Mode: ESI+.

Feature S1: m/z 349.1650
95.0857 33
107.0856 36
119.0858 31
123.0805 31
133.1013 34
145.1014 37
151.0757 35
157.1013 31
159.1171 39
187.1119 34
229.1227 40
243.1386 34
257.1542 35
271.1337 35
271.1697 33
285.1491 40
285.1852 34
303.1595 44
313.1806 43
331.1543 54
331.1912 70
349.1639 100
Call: Likely formula C19H24O6 ([M+H]+, ion C19H25O6+). Confidence 0.86. Retention time: 450 s.
Assigned peaks: 95.0857 C7H11+; 107.0856 C8H11+; 119.0858 C9H11+; 123.0805 C8H11O+; 133.1013 C10H13+; 145.1014 C11H13+; 151.0757 C9H11O2+ (loss of C10H14O4); 157.1013 C12H13+ (loss of C7H12O6); 159.1171 C12H15+ (loss of C7H10O6); 187.1119 C13H15O+ (loss of C6H10O5); 229.1227 C15H17O2+ (loss of C4H8O4); 243.1386 C16H19O2+ (loss of C3H6O4); 257.1542 C17H21O2+ (loss of C2H4O4); 271.1337 C17H19O3+ (loss of C2H6O3); 271.1697 C18H23O2+ (loss of CH2O4); 285.1491 C18H21O3+ (loss of CH2O2 + H2O); 303.1595 C18H23O4+ (loss of CH2O2); 331.1543 C19H23O5+ (loss of H2O); 349.1639 C19H25O6+ (precursor)

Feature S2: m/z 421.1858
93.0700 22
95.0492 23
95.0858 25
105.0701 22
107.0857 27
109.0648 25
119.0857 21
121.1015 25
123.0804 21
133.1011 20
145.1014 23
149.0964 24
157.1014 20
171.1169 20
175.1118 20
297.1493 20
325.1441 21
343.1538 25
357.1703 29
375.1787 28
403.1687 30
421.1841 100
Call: Likely formula C22H28O8 ([M+H]+, ion C22H29O8+). Confidence 0.88. Retention time: 446 s.
Assigned peaks: 93.0700 C7H9+; 95.0492 C6H7O+; 95.0858 C7H11+; 105.0701 C8H9+; 107.0857 C8H11+; 109.0648 C7H9O+; 119.0857 C9H11+; 121.1015 C9H13+; 123.0804 C8H11O+; 133.1011 C10H13+; 145.1014 C11H13+; 149.0964 C10H13O+; 157.1014 C12H13+; 171.1169 C13H15+; 175.1118 C12H15O+; 297.1493 C19H21O3+ (loss of C3H8O5); 325.1441 C20H21O4+ (loss of C2H8O4); 343.1538 C20H23O5+ (loss of C2H6O3); 357.1703 C21H25O5+ (loss of CH2O2 + H2O); 421.1841 C22H29O8+ (precursor)

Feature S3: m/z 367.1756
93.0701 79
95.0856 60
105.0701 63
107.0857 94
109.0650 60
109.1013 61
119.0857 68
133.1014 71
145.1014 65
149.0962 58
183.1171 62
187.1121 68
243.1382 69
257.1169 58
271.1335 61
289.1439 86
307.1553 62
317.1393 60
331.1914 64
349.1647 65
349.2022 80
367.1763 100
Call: Likely formula C19H26O7 ([M+H]+, ion C19H27O7+). Confidence 0.77. Retention time: 452 s.
Assigned peaks: 93.0701 C7H9+; 95.0856 C7H11+; 105.0701 C8H9+; 107.0857 C8H11+; 109.0650 C7H9O+; 109.1013 C8H13+; 119.0857 C9H11+; 133.1014 C10H13+; 145.1014 C11H13+; 149.0962 C10H13O+; 183.1171 C14H15+ (loss of C5H12O7); 187.1121 C13H15O+ (loss of C6H12O6); 243.1382 C16H19O2+ (loss of C3H8O5); 257.1169 C16H17O3+ (loss of C3H10O4); 271.1335 C17H19O3+ (loss of C2H8O4); 289.1439 C17H21O4+ (loss of C2H6O3); 307.1553 C17H23O5+ (loss of C2H4O2); 317.1393 C18H21O5+ (loss of CH6O2); 349.1647 C19H25O6+ (loss of H2O); 367.1763 C19H27O7+ (precursor)

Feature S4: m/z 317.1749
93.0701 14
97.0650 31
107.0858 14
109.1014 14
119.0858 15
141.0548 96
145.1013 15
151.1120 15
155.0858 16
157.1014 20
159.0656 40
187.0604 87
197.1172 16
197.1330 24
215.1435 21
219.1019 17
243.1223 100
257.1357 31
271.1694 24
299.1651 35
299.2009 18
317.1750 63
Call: Composition C19H25O4+; not identified further. Confidence 0.98. Retention time: 463 s.
Assigned peaks: 93.0701 C7H9+; 97.0650 C6H9O+; 107.0858 C8H11+; 109.1014 C8H13+; 119.0858 C9H11+ (loss of C10H14O4); 141.0548 C7H9O3+ (loss of C12H16O); 145.1013 C11H13+ (loss of C8H12O4); 151.1120 C10H15O+ (loss of C9H10O3); 155.0858 C12H11+ (loss of C7H14O4); 157.1014 C12H13+ (loss of C7H12O4); 159.0656 C7H11O4+ (loss of C12H14); 197.1172 C11H17O3+ (loss of C8H8O); 197.1330 C15H17+ (loss of C4H8O4); 215.1435 C15H19O+ (loss of C4H6O3); 219.1019 C13H15O3+ (loss of C6H10O); 271.1694 C18H23O2+ (loss of CH2O2); 299.1651 C19H23O3+ (loss of H2O); 317.1750 C19H25O4+ (precursor)

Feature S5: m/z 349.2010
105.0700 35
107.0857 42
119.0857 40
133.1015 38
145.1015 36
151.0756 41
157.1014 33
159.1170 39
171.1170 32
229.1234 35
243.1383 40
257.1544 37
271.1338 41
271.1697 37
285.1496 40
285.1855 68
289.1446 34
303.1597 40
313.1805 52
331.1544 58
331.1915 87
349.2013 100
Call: Likely formula C20H28O5 ([M+H]+, ion C20H29O5+). Confidence 0.90. Retention time: 464 s.
Assigned peaks: 105.0700 C8H9+; 107.0857 C8H11+; 119.0857 C9H11+; 133.1015 C10H13+; 145.1015 C11H13+; 151.0756 C9H11O2+ (loss of C11H18O3); 157.1014 C12H13+ (loss of C8H16O5); 159.1170 C12H15+ (loss of C8H14O5); 171.1170 C13H15+ (loss of C7H14O5); 229.1234 C15H17O2+ (loss of C5H12O3); 243.1383 C16H19O2+ (loss of C4H10O3); 257.1544 C17H21O2+ (loss of C3H8O3); 271.1338 C17H19O3+ (loss of C3H10O2); 271.1697 C18H23O2+ (loss of C2H6O3); 285.1496 C18H21O3+ (loss of C2H8O2); 285.1855 C19H25O2+ (loss of CH2O2 + H2O); 289.1446 C17H21O4+ (loss of C3H8O); 303.1597 C18H23O4+ (loss of C2H6O); 313.1805 C20H25O3+ (loss of 2 H2O); 331.1915 C20H27O4+ (loss of H2O); 349.2013 C20H29O5+ (precursor)

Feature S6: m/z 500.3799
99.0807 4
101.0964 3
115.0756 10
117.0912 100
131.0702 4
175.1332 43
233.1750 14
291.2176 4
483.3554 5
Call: [M+NH4]+ of C24H50O9, probably PPG (8), CC(O)COC(C)COC(C)COC(C)COC(C)COC(C)COC(C)COC(C)CO. Confidence 0.75. Retention time: 460 s.
Candidates for C24H50O9 [M+NH4]+, with the chance of each: PPG (8), CC(O)COC(C)COC(C)COC(C)COC(C)COC(C)COC(C)COC(C)CO (0.75); OCCCOCCCOCCCOCCCOCCCOCCCOCCCOCCCO (0.05); CC(O)COC(C)COC(C)COC(C)COCC(C)OCC(C)OCC(C)OCC(C)O (0.04); not listed (0.16)
Assigned peaks: 99.0807 C6H11O+; 115.0756 C6H11O2+; 117.0912 C6H13O2+; 175.1332 C9H19O3+; 233.1750 C12H25O4+

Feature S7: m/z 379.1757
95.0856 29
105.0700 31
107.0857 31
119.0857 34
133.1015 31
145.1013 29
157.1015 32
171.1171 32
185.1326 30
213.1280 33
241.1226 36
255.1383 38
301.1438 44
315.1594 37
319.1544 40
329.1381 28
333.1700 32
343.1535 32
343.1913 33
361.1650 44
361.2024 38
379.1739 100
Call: Likely formula C20H26O7 ([M+H]+, ion C20H27O7+). This scan alone may not settle the call. Confidence 0.77. Retention time: 453 s.
Assigned peaks: 95.0856 C7H11+; 105.0700 C8H9+; 107.0857 C8H11+; 119.0857 C9H11+; 133.1015 C10H13+; 145.1013 C11H13+; 157.1015 C12H13+; 171.1171 C13H15+; 185.1326 C14H17+ (loss of C6H10O7); 213.1280 C15H17O+ (loss of C5H10O6); 241.1226 C16H17O2+ (loss of C4H10O5); 255.1383 C17H19O2+ (loss of C3H8O5); 301.1438 C18H21O4+ (loss of C2H6O3); 315.1594 C19H23O4+ (loss of CH2O2 + H2O); 319.1544 C18H23O5+ (loss of C2H4O2); 329.1381 C19H21O5+ (loss of CH6O2); 333.1700 C19H25O5+ (loss of CH2O2); 343.1535 C20H23O5+ (loss of 2 H2O); 361.1650 C20H25O6+ (loss of H2O); 379.1739 C20H27O7+ (precursor)

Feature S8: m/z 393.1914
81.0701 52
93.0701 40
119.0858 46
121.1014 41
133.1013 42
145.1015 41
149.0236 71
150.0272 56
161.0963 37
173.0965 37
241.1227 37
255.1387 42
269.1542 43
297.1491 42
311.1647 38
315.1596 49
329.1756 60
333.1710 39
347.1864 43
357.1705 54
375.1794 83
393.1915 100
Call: Likely formula C21H28O7 ([M+H]+, ion C21H29O7+). Confidence 0.84. Retention time: 435 s.
Assigned peaks: 81.0701 C6H9+; 93.0701 C7H9+; 119.0858 C9H11+; 121.1014 C9H13+; 133.1013 C10H13+; 145.1015 C11H13+; 149.0236 C8H5O3+; 161.0963 C11H13O+; 173.0965 C12H13O+; 241.1227 C16H17O2+ (loss of C5H12O5); 255.1387 C17H19O2+ (loss of C4H10O5); 269.1542 C18H21O2+ (loss of C3H8O5); 297.1491 C19H21O3+ (loss of C2H8O4); 311.1647 C20H23O3+ (loss of CH6O4); 315.1596 C19H23O4+ (loss of C2H6O3); 329.1756 C20H25O4+ (loss of CH2O2 + H2O); 333.1710 C19H25O5+ (loss of C2H4O2); 347.1864 C20H27O5+ (loss of CH2O2); 357.1705 C21H25O5+ (loss of 2 H2O); 393.1915 C21H29O7+ (precursor)

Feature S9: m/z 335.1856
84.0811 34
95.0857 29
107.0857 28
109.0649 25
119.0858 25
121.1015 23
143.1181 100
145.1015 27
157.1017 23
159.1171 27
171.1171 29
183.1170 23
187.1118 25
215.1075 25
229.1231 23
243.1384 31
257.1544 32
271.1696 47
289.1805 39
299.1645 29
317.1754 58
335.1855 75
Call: Mass differences fit H2O to 317.1754, 2 H2O to 299.1645, CH2O2 to 289.1805, CH2O2 + H2O to 271.1696. Small ions: 171.1171 C13H15+, 159.1171 C12H15+, 157.1017 C12H13+, 145.1015 C11H13+, 143.1181 C7H15N2O+, 121.1015 C9H13+, 119.0858 C9H11+, 109.0649 C7H9O+, 107.0857 C8H11+, 95.0857 C7H11+, 84.0811 C5H10N+. Retention time: 464 s.

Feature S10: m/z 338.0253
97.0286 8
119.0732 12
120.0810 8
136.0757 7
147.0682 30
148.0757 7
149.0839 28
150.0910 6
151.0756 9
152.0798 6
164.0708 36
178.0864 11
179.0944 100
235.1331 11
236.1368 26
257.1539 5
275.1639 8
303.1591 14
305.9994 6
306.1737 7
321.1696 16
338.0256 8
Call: Small ions: 136.0757 C8H10NO+, 120.0810 C8H10N+, 97.0286 C5H5O2+. Formula candidates: C15H13ClNO4S+ 0.21. Retention time: 473 s.

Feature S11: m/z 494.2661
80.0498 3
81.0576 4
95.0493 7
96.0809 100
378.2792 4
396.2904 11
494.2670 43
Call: Formula candidates: C28H36N3O5+ 0.66. Top candidate: [M+H]+ of C28H35N3O5. Under C28H36N3O5+: assigned ions: 96.0809 C6H10N+, 95.0493 C6H7O+. Retention time: 463 s.

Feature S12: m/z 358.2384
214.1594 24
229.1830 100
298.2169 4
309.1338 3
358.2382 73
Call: Best ion formula, uncertain: C22H32NO3+. This scan alone may not settle the call. Confidence 0.74. Retention time: 436 s.
Assigned peaks: 214.1594 C15H20N+ (loss of C7H12O3); 229.1830 C16H23N+•; 358.2382 C22H32NO3+ (precursor)

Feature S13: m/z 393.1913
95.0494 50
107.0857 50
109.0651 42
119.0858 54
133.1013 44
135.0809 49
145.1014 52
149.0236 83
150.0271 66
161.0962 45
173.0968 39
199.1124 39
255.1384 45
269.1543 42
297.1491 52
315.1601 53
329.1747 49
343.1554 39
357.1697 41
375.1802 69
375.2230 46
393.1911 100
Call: Likely formula C21H28O7 ([M+H]+, ion C21H29O7+). Confidence 0.83. Retention time: 470 s.
Assigned peaks: 95.0494 C6H7O+; 107.0857 C8H11+; 109.0651 C7H9O+; 119.0858 C9H11+; 133.1013 C10H13+; 135.0809 C9H11O+; 145.1014 C11H13+; 149.0236 C8H5O3+; 161.0962 C11H13O+; 173.0968 C12H13O+; 199.1124 C14H15O+ (loss of C7H14O6); 255.1384 C17H19O2+ (loss of C4H10O5); 269.1543 C18H21O2+ (loss of C3H8O5); 297.1491 C19H21O3+ (loss of C2H8O4); 315.1601 C19H23O4+ (loss of C2H6O3); 329.1747 C20H25O4+ (loss of CH2O2 + H2O); 343.1554 C20H23O5+ (loss of CH6O2); 357.1697 C21H25O5+ (loss of 2 H2O); 375.1802 C21H27O6+ (loss of H2O); 393.1911 C21H29O7+ (precursor)

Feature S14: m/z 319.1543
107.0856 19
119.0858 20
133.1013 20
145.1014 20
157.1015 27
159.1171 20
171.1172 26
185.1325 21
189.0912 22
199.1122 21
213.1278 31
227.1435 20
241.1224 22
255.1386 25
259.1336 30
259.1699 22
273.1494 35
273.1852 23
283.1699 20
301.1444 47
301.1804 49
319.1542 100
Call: Composition C18H23O5+; not identified further. Confidence 1.00. Retention time: 444 s.
Assigned peaks: 107.0856 C8H11+; 119.0858 C9H11+; 133.1013 C10H13+ (loss of C8H10O5); 145.1014 C11H13+ (loss of C7H10O5); 157.1015 C12H13+ (loss of C6H10O5); 159.1171 C12H15+ (loss of C6H8O5); 171.1172 C13H15+ (loss of C5H8O5); 185.1325 C14H17+ (loss of C4H6O5); 189.0912 C12H13O2+ (loss of C6H10O3); 199.1122 C14H15O+ (loss of C4H8O4); 213.1278 C15H17O+ (loss of C3H6O4); 227.1435 C16H19O+ (loss of C2H4O4); 241.1224 C16H17O2+ (loss of C2H6O3); 255.1386 C17H19O2+ (loss of CH2O2 + H2O); 259.1336 C16H19O3+ (loss of C2H4O2); 273.1494 C17H21O3+ (loss of CH2O2); 301.1444 C18H21O4+ (loss of H2O); 319.1542 C18H23O5+ (precursor)

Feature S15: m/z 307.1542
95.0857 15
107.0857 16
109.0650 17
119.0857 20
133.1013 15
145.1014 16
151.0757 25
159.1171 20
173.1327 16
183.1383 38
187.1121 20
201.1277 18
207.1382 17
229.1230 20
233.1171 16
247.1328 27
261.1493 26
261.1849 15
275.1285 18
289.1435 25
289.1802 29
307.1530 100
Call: Likely formula C17H22O5 ([M+H]+, ion C17H23O5+). Confidence 0.78. Retention time: 455 s.
Assigned peaks: 95.0857 C7H11+; 107.0857 C8H11+; 109.0650 C7H9O+ (loss of C10H14O4); 119.0857 C9H11+ (loss of C8H12O5); 133.1013 C10H13+ (loss of C7H10O5); 145.1014 C11H13+ (loss of C6H10O5); 151.0757 C9H11O2+ (loss of C8H12O3); 159.1171 C12H15+ (loss of C5H8O5); 173.1327 C13H17+ (loss of C4H6O5); 183.1383 C11H19O2+ (loss of C6H4O3); 187.1121 C13H15O+ (loss of C4H8O4); 201.1277 C14H17O+ (loss of C3H6O4); 207.1382 C13H19O2+ (loss of C4H4O3); 229.1230 C15H17O2+ (loss of C2H6O3); 233.1171 C14H17O3+ (loss of C3H6O2); 247.1328 C15H19O3+ (loss of C2H4O2); 261.1493 C16H21O3+ (loss of CH2O2); 275.1285 C16H19O4+ (loss of CH4O); 289.1435 C17H21O4+ (loss of H2O); 307.1530 C17H23O5+ (precursor)

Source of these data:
Source given for the study: environmental samples
Acquired on: Q Exactive
Sample: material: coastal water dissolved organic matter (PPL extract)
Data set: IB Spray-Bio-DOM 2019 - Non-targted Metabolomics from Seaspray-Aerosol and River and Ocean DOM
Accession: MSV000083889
